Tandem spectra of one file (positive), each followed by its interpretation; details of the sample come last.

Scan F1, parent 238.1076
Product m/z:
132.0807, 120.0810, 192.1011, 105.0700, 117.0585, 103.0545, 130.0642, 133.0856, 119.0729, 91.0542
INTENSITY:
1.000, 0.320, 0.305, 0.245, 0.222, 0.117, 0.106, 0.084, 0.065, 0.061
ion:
C9H10N+, C8H10N+, C11H14NO2+ loss of CH2O2, C8H9+, -, C8H7+, C9H8N+, -, -, C7H7+
What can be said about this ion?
[M+H]+ of C12H15NO4; a weak lead is 2-[(2-methoxyacetyl)amino]-3-phenylpropanoic acid, COCC(=O)NC(Cc1ccccc1)C(=O)O or something close to it. Elutes at 121 s.
Structure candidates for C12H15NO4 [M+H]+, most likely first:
2-[(2-methoxyacetyl)amino]-3-phenylpropanoic acid, COCC(=O)NC(Cc1ccccc1)C(=O)O (34%)
N-lactoyl-phenylalanine, CC(O)C(=O)NC(Cc1ccccc1)C(=O)O (5%)
not listed (61%)

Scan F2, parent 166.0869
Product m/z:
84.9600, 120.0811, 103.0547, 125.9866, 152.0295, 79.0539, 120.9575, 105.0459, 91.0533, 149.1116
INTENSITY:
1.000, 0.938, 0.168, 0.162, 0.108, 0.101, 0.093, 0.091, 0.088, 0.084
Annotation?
Ion formula C9H12NO2+; adduct and structure open. This scan alone may not settle the call. Much of the strong signal is not assigned to this ion. Elutes at 107 s.

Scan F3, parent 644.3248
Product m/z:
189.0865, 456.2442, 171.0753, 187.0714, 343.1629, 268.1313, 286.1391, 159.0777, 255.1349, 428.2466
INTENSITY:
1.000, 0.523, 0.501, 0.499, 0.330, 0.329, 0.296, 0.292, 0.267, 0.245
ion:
C7H13N2O4+, -, C5H9N5O2+•, C7H11N2O4+, -, C13H14N7+, C12H20N3O5+, -, -, -
Best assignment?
Likely formula C27H45N7O11 ([M+H]+, ion C27H46N7O11+). Elutes at 143 s.

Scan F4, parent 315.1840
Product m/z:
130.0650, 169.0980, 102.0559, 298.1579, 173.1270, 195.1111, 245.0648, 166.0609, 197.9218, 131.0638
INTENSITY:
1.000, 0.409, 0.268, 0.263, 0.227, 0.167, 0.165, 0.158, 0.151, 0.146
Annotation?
Mass differences fit NH3 to 298.1579. Small ions: 130.0650 C9H8N+. Often a marker: 130.0650 (indole methylene); isomers are possible. Ranked ion formulas (unconfirmed): C14H27N4O2S+, score 0.38. Elutes at 101 s.

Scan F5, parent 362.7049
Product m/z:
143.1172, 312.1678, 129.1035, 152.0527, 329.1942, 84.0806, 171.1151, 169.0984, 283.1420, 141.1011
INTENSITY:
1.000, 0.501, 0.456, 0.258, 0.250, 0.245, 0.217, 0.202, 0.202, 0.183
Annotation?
Small ions: 84.0806 C5H10N+. Often a marker: 84.0806 (lysine or pipecolate immonium); isomers are possible. Elutes at 129 s.

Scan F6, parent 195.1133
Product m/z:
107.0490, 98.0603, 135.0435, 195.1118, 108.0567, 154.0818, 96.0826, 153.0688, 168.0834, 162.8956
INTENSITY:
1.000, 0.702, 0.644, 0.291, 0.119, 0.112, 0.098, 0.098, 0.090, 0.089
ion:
C7H7O+ loss of C3H8N2O, C5H8NO+ loss of C5H7NO, C8H7O2+ loss of C2H8N2, C10H15N2O2+ precursor, C7H8O+•, -, -, -, -, -
What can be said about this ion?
Ion formula C10H15N2O2+; adduct and structure open. This scan alone may not settle the call. Elutes at 127 s.

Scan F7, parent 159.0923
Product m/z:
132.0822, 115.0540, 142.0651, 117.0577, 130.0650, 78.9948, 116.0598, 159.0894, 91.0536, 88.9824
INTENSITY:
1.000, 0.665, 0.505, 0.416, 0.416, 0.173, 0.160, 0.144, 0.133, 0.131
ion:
-, C9H7+ loss of CH4N2, C10H8N+ loss of NH3, C8H7N+•, C9H8N+ loss of CH3N, -, -, -, C7H7+ loss of C3H4N2, -
What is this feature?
Ion formula C10H11N2+; adduct and structure open. Elutes at 116 s.

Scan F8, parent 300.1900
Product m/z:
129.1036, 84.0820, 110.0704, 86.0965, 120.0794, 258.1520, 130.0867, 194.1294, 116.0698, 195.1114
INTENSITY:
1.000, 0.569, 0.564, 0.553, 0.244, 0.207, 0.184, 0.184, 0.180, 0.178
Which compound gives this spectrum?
Best ion formula, uncertain: C14H26N3O4+. This scan alone may not settle the call. Elutes at 133 s.

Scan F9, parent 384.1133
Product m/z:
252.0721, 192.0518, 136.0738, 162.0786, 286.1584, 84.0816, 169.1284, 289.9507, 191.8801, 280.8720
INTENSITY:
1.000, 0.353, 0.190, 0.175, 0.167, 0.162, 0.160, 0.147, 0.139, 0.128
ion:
C9H10N5O4+, C7H6N5O2+, -, C9H10N2O+•, -, C5H10N+, -, -, -, -
What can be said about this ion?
[M+H]+ of C14H17N5O8; a weak lead is S-N6-succinyladenosine, O=C(O)CC(Nc1ncnc2c1ncn2C1OC(CO)C(O)C1O)C(=O)O or something close to it. Elutes at 101 s.
Structure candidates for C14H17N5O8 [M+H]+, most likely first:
S-N6-succinyladenosine, O=C(O)CC(Nc1ncnc2c1ncn2C1OC(CO)C(O)C1O)C(=O)O (43%)
not listed (57%)

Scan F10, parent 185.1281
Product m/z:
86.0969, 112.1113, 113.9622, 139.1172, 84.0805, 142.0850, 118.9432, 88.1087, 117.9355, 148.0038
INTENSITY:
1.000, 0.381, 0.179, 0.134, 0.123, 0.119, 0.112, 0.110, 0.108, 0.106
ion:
C5H12N+ loss of C4H5NO2, C7H14N+ loss of C2H3NO2, -, -, C5H10N+, -, -, -, -, -
Annotation?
Best ion formula, uncertain: C9H17N2O2+. Elutes at 147 s.

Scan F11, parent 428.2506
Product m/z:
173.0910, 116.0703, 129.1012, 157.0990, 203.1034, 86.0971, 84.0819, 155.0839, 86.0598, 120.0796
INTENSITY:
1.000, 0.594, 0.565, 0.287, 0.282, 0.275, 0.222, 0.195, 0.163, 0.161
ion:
-, C5H10NO2+, -, -, C8H15N2O4+, C5H12N+, -, -, C4H8NO+, -
Annotation?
Likely formula C19H33N5O6 ([M+H]+, ion C19H34N5O6+). Elutes at 143 s.
Structure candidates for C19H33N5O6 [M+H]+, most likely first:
CC(C)C(NC(=O)CN)C(=O)NC(C(=O)NCC(=O)N1CCCC1C(=O)O)C(C)C (in silico) (10%)
not listed (90%)

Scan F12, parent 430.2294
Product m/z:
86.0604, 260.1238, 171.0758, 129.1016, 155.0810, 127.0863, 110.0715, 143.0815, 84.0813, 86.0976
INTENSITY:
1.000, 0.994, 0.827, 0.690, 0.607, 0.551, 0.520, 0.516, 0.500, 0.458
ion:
C4H8NO+, C10H18N3O5+, C7H11N2O3+, C6H13N2O+, C7H11N2O2+, C6H11N2O+, C5H8N3+, C6H11N2O2+, C5H10N+, -
Best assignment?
Best ion formula, uncertain: C18H32N5O7+. Elutes at 139 s.

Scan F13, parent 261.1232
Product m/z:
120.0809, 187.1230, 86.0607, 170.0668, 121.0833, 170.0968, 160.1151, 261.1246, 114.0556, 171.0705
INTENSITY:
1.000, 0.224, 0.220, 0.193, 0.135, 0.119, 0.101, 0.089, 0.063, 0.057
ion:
C8H10N+, C12H15N2+ loss of C2H2O3, C4H8NO+, -, -, C12H12N+ loss of C2H5NO3, -, C14H17N2O3+ precursor, C5H8NO2+, -
What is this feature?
[M+H]+ of C14H16N2O3; best candidate, uncertain: cyclo(Phe-4-Hyp), O=C1C(Cc2ccccc2)N=C(O)C2CC(O)CN12. Class: Carboxylic acids and derivatives. Elutes at 150 s.
Structure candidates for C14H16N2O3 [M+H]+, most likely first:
cyclo(Phe-4-Hyp), O=C1C(Cc2ccccc2)N=C(O)C2CC(O)CN12 (53%)
cyclo(-L-Phe-D-6-Hyp), O=C1C(Cc2ccccc2)N=C(O)C2(O)CCCN12 (12%)
3S-hydroxylcyclo(S-Pro-S-Phe), O=C1NC(Cc2ccccc2)C(=O)N2C(O)CCC12 (7%)
O=C1NC(Cc2ccccc2)C(=O)N2CCC(O)C12 (4%)
not listed (24%)

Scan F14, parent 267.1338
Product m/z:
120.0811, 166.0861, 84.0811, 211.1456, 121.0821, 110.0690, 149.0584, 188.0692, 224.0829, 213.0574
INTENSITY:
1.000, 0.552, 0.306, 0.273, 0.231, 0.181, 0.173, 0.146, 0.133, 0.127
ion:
C8H10N+, C9H12NO2+, C5H10N+, -, -, -, -, -, -, -
What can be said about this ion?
Likely formula C13H18N2O4 ([M+H]+, ion C13H19N2O4+). Elutes at 117 s.

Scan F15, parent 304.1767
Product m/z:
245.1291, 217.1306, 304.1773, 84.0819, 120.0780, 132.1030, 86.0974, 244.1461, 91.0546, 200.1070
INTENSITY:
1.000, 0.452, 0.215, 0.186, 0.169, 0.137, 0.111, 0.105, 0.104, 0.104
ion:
C14H17N2O2+ loss of CH5N3, -, C15H22N5O2+ precursor, -, -, -, -, -, C7H7+, C13H14NO+
What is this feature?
Likely formula C15H21N5O2 ([M+H]+, ion C15H22N5O2+). This scan alone may not settle the call. Elutes at 113 s.
Structure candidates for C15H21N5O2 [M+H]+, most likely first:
N=C(N)NCCCC1NC(=O)C(Cc2ccccc2)NC1=O (18%)
not listed (82%)

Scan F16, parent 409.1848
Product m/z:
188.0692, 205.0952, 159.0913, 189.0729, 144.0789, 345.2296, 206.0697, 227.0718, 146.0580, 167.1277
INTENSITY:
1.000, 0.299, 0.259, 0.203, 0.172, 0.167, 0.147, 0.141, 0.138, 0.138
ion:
C9H8N4O+•, -, C10H11N2+, -, -, -, C10H10N2O3+•, C17H9N+•, -, -
Best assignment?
Ion formula C22H25N4O4+; adduct and structure open. This scan alone may not settle the call. Elutes at 117 s.
Structure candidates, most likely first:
Tryptophan, NC(Cc1c[nH]c2ccccc12)C(=O)O as [2M+H]+ (22%)
NCC(=O)NC(Cc1ccccc1)C(=O)NC(Cc1c[nH]c2ccccc12)C(=O)O as [M+H]+ (8%)
NC(Cc1ccccc1)C(=O)NCC(=O)NC(Cc1c[nH]c2ccccc12)C(=O)O as [M+H]+ (3%)
not listed (67%)

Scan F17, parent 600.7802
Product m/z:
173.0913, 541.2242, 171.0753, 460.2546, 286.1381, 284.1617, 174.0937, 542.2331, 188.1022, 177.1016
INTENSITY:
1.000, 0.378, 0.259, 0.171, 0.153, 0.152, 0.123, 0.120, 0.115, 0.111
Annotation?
Small ions: 173.0913 C7H13N2O3+. Elutes at 152 s.

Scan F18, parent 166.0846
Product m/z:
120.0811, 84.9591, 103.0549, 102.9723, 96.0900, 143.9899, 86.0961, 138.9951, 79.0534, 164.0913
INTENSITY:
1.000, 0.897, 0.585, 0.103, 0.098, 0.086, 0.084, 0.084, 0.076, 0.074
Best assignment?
Small ions: 86.0961 C5H12N+, 79.0534 C6H7+. Elutes at 108 s.

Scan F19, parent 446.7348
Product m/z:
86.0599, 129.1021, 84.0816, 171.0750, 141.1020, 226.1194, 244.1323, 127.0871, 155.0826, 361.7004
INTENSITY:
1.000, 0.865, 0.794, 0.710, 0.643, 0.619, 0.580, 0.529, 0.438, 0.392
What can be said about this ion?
Small ions: 127.0871 C6H11N2O+, 86.0599 C4H8NO+, 84.0816 C5H10N+. Often a marker: 84.0816 (lysine or pipecolate immonium); isomers are possible. Elutes at 134 s.

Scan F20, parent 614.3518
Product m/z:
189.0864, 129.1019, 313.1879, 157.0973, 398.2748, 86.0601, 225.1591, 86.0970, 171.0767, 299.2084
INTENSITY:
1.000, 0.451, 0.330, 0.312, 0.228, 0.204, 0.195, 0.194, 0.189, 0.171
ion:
C7H13N2O4+, C6H13N2O+, C14H25N4O4+, C7H13N2O2+, -, C4H8NO+, C12H21N2O2+, C5H12N+, C7H11N2O3+, C14H27N4O3+
Best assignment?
Likely formula C27H47N7O9 ([M+H]+, ion C27H48N7O9+). Elutes at 148 s.

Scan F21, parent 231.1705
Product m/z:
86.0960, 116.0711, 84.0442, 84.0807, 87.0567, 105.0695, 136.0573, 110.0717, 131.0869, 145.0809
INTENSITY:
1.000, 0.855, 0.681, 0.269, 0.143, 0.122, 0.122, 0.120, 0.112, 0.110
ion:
C5H12N+, C5H10NO2+, C4H6NO+, C5H10N+, -, C8H9+, -, -, -, -
Which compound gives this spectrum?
Best ion formula, uncertain: C11H23N2O3+. Class: Carboxylic acids and derivatives. Elutes at 134 s.

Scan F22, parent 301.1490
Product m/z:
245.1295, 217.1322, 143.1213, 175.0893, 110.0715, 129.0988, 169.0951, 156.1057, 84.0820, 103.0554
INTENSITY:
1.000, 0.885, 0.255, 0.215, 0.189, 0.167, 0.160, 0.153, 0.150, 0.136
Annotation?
Best ion formula, uncertain: C12H21N4O5+. May be an in-source fragment. Elutes at 112 s.

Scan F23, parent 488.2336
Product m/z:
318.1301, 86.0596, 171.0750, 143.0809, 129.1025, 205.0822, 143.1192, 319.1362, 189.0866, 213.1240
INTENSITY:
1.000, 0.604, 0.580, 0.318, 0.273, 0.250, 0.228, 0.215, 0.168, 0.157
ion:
C21H20NS+, C4H8NO+, C5H9N5O2+•, C6H11N2O2+, C6H13N2O+, -, -, -, C7H13N2O4+, C10H17N2O3+
Which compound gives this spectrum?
Best ion formula, uncertain: C24H34N5O4S+. Elutes at 131 s.
Structure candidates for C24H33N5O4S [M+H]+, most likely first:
Cc1ncsc1-c1ccc(CNC(=O)C2CC(O)CN2C(=O)C(NC(=O)CN)C(C)(C)C)cc1 (31%)
not listed (69%)

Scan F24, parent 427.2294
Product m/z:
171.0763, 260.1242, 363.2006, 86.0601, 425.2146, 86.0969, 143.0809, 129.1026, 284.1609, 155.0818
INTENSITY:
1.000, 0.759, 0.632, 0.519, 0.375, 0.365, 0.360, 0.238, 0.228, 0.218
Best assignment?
Small ions: 171.0763 C7H11N2O3+, 143.0809 C6H11N2O2+, 129.1026 C6H13N2O+, 86.0969 C5H12N+, 86.0601 C4H8NO+. Often a marker: 86.0969 (leucine or isoleucine immonium); isomers are possible. Elutes at 137 s.

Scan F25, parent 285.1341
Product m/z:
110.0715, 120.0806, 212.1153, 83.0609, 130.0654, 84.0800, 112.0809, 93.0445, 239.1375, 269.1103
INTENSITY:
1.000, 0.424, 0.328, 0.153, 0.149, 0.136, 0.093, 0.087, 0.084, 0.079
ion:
C5H8N3+, C8H10N+, -, C4H7N2+, C9H8N+, C5H10N+, -, C5H5N2+, -, -
Annotation?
Best ion formula, uncertain: C15H17N4O2+. Elutes at 109 s.
Structure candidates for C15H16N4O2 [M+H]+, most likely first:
CYCLO(-HIS-PHE), O=C1NC(Cc2cnc[nH]2)C(=O)NC1Cc1ccccc1 (38%)
not listed (62%)

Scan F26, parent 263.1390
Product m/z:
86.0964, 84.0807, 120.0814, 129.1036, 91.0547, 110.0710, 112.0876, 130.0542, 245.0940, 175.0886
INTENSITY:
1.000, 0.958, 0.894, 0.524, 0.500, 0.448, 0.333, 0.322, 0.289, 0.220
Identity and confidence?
Likely formula C14H18N2O3 ([M+H]+, ion C14H19N2O3+). Elutes at 139 s.

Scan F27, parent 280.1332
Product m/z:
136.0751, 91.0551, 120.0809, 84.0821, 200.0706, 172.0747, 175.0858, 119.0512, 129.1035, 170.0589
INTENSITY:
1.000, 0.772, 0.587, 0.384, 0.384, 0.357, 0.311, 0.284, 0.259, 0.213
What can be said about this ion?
Best ion formula, uncertain: C18H18NO2+. Elutes at 101 s.

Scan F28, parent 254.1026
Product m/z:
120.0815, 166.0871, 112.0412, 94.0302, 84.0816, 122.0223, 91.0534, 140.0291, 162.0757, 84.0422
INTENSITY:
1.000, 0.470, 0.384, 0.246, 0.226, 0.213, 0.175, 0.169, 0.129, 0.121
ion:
C8H10N+, C9H12NO2+ loss of C3H4O3, -, -, C5H10N+, -, C7H7+, -, C6H12NO4+ loss of C6H4O, -
Annotation?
Best ion formula, uncertain: C12H16NO5+. Elutes at 105 s.

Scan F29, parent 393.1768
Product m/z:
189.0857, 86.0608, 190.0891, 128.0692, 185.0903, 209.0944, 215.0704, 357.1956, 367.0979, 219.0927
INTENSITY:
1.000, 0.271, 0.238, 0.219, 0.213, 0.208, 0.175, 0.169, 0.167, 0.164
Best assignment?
Best ion formula, uncertain: C21H26N2NaO4+. This scan alone may not settle the call. Elutes at 121 s.

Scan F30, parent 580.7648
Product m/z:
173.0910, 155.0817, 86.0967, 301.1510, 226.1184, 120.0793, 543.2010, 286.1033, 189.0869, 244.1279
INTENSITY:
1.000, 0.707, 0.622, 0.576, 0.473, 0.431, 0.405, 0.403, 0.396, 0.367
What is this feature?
Small ions: 86.0967 C5H12N+. Often a marker: 86.0967 (leucine or isoleucine immonium); isomers are possible. Elutes at 146 s.

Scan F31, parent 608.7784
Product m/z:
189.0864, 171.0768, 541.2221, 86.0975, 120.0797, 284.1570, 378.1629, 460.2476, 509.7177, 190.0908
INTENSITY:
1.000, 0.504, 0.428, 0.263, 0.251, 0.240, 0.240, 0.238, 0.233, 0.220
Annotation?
Not annotated. Elutes at 151 s.

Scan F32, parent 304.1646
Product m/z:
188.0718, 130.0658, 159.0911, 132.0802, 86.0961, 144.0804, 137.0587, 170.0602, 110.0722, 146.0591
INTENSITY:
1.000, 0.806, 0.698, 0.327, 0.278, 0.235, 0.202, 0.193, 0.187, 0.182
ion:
-, C9H8N+, C10H11N2+, C9H10N+, C5H12N+, C10H10N+, -, C11H8NO+, C5H8N3+, C9H8NO+
What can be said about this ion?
Likely formula C16H21N3O3 ([M+H]+, ion C16H22N3O3+). Elutes at 149 s.
Structure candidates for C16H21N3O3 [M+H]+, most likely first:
Val-trp, CC(C)C(N)C(=O)NC(Cc1c[nH]c2ccccc12)C(=O)O (14%)
tryptophylvaline, CC(C)C(NC(=O)C(N)Cc1c[nH]c2ccccc12)C(=O)O (10%)
not listed (76%)

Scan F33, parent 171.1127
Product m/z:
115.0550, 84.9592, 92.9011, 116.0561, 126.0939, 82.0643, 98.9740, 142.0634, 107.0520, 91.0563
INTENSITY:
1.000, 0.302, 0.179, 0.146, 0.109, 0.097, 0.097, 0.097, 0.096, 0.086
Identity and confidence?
Best ion formula, uncertain: C8H15N2O2+. Much of the strong signal is not assigned to this ion. Elutes at 116 s.

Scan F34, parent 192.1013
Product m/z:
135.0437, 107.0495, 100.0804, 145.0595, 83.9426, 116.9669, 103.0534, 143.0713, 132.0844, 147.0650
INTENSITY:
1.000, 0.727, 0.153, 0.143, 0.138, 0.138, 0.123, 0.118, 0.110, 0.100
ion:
C8H7O2+ loss of C3H7N, C7H7O+ loss of C4H7NO, -, -, -, -, C8H7+ loss of C3H7NO2, -, -, -
Identity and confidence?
Best ion formula, uncertain: C11H14NO2+. May be an in-source fragment. Elutes at 122 s.

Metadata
MS platform: maXis
Run details: strain: Propionibacterium acnes HL037PA1; medium: fecal culture medium with bile salts; run type: medium control; extract: methanol; time: 72 h anaerobic incubation; method: polar C18 reverse phase, positive ESI, maXis Q-ToF
Project: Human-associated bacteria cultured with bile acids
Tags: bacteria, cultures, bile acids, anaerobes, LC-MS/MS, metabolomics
